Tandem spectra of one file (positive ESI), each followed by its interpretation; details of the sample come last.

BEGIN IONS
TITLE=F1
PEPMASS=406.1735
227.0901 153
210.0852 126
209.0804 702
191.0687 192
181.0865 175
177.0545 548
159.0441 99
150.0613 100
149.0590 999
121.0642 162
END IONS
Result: Tentatively Geniposide, COC(=O)C1=COC(OC2OC(CO)C(O)C(O)C2O)C2C(CO)=CCC12 or a related isomer (C17H24O10, [M+NH4]+). Likely class: Prenol lipids. Eluted at 3.8 min.
Peak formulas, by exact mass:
  121.0642 = C8H9O+
  149.0590 = C9H9O2+
  159.0441 = C10H7O2+
  177.0545 = C10H9O3+
  181.0865 = C10H13O3+
  191.0687 = C11H11O3+
  209.0804 = C11H13O4+
  227.0901 = C11H15O5+
Chance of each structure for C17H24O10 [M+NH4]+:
  0.53 Geniposide, COC(=O)C1=COC(OC2OC(CO)C(O)C(O)C2O)C2C(CO)=CCC12
  0.06 7,8-Dehydropenstemonoside, COC(=O)C1=COC(OC2OC(CO)C(O)C(O)C2O)C2C(C)=CC(O)C12
  0.41 something else

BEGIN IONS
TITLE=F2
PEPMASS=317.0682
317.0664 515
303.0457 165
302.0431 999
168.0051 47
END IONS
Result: Tentative composition C16H13O7+. Eluted at 8.4 min.

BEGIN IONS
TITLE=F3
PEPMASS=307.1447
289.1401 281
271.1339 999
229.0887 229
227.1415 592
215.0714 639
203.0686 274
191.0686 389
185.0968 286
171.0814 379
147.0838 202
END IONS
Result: Probably not a sample metabolite as such: calcium adduct ion, CaC15H25NO3+. Eluted at 10.5 min.

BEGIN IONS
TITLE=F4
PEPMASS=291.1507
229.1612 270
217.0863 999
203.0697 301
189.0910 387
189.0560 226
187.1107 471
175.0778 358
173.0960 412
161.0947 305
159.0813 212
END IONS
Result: Probably not a sample metabolite as such: calcium adduct ion, CaC12H27O5+. Eluted at 11.1 min.

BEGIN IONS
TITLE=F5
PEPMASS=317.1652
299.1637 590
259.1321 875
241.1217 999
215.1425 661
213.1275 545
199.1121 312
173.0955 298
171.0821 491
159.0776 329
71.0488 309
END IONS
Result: Probably not a sample metabolite as such: calcium adduct ion, CaC14H29O5+. Eluted at 12.2 min.

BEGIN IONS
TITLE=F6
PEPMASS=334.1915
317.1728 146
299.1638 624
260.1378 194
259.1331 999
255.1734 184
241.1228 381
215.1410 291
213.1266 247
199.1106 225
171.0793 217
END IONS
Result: Probably not a sample metabolite as such: calcium adduct ion, CaC15H31N2O2Na+. Eluted at 12.2 min.

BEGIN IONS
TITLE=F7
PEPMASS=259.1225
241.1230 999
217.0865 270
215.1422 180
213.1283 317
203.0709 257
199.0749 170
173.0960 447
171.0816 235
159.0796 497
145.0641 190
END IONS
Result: Probably not a sample metabolite as such: calcium adduct ion, CaC12H22NONa+. Eluted at 13.2 min.

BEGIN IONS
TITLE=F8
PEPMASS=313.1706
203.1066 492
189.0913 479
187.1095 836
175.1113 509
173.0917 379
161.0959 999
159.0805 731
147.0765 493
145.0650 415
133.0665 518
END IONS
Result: Probably not a sample metabolite as such: calcium adduct ion, CaC15H29O4+. Eluted at 14.1 min.

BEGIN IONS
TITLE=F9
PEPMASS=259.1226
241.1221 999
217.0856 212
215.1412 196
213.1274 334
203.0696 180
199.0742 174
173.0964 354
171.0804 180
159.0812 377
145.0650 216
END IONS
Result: Probably not a sample metabolite as such: calcium adduct ion, CaC12H22NONa+. Eluted at 15.6 min.

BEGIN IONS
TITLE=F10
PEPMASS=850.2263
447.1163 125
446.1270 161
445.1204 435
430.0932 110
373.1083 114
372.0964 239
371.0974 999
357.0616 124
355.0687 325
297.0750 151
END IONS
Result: Likely siloxane background ion. Eluted at 26.3 min.

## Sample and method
Species: Eremophila denticulata
Acquired on: micrOTOF-Q II
Setting: southwestern temperate
Phylogenetic clade: h14
Material: leaf extract
Study: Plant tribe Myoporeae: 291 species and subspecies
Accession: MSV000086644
